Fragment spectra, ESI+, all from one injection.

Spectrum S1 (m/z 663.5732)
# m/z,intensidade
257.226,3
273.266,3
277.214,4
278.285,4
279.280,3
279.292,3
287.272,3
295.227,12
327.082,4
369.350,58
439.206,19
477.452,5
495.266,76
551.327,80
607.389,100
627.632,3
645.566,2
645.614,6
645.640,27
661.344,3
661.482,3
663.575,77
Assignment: Composition C45H75O3+; not identified further. This scan alone may not settle the call. Elutes at 8.6 min.

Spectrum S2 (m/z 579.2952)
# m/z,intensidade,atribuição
300.189,1,
301.140,100,C16H22NaO4+
579.292,19,C32H44NaO8+ precursor
Assignment: Ion formula probably C32H44NaO8+. Elutes at 8.5 min.

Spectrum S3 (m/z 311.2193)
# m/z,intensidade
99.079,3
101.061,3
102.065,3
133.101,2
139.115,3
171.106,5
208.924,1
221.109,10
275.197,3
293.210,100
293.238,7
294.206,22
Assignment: No confident formula. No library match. Elutes at 8.8 min.

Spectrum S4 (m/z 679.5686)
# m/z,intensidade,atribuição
59.063,10,
60.068,2,
109.096,1,
161.126,2,
177.115,3,
203.176,4,
215.180,3,
287.264,10,
293.214,27,
311.218,5,
311.238,4,
340.286,4,
369.351,100,C27H45+
369.383,7,
385.353,10,
563.458,5,C42H59+
581.537,19,
623.359,2,
644.607,7,
662.448,7,
662.466,5,
679.560,13,C45H75O4+ precursor
Assignment: Ion formula probably C45H75O4+. Class: Steroids and steroid derivatives. This scan alone may not settle the call. Elutes at 8.8 min.

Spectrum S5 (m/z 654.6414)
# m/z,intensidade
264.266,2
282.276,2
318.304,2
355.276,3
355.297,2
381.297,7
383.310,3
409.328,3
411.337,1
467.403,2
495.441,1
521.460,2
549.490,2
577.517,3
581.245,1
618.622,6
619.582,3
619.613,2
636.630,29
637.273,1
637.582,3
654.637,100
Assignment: Losses from the precursor: H2O to 636.630. Tentative formulas, best first: C41H84NO4+ 0.56. The first would be C41H83NO4 as [M+H]+. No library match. Elutes at 8.5 min.

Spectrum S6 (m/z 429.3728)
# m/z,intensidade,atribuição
123.115,1,
149.100,2,
163.107,4,
163.124,1,
165.091,20,C10H13O2+
175.111,2,C12H15O+
177.093,6,
177.129,2,
191.107,3,C12H15O2+
201.130,4,
203.144,1,C14H19O+
205.126,3,
219.140,1,
233.148,1,
247.175,2,
289.205,2,
303.224,2,
317.249,1,
359.295,1,C24H39O2+ loss of C5H10
401.356,2,
411.354,3,
429.371,100,C29H49O2+ precursor
Assignment: Ion formula probably C29H49O2+. This scan alone may not settle the call. Elutes at 8.5 min.

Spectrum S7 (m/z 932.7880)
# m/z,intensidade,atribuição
184.072,2,
277.220,1,
491.371,1,C30H51O5+
491.394,1,C27H55O7+
577.521,1,C37H69O4+
601.526,1,
603.542,11,
613.488,5,
615.500,16,C39H67O5+
617.506,3,
633.511,1,C39H69O6+
641.507,3,
654.607,1,
773.627,9,C48H85O7+
814.683,1,
850.681,1,
869.799,1,
879.747,6,C57H99O6+ loss of 2 H2O + NH3
897.759,21,
915.705,2,
915.740,2,
932.790,100,C57H106NO8+ precursor
Assignment: Composition C57H106NO8+; not identified further. Class: Glycerolipids. Elutes at 8.9 min.

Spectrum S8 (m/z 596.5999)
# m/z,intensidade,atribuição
59.065,1,
238.263,1,
256.262,4,C16H34NO+
263.237,1,
266.285,1,
284.290,2,
284.304,1,
312.327,2,C20H42NO+
317.110,6,
318.111,5,
337.275,9,
340.364,7,
369.358,12,
560.572,5,
561.530,10,
578.588,52,C38H76NO2+ loss of H2O
579.503,7,
579.552,2,
579.583,3,
596.596,100,C38H78NO3+ precursor
Assignment: Ion C38H78NO3+, likely [M+H]+ of C38H77NO3; structure open. Class: Sphingolipids. Elutes at 8.2 min.

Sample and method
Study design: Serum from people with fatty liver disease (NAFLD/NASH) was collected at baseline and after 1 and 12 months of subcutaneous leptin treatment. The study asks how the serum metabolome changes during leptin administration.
Run type: pooled QC
Method: positive mode QTOF
Title: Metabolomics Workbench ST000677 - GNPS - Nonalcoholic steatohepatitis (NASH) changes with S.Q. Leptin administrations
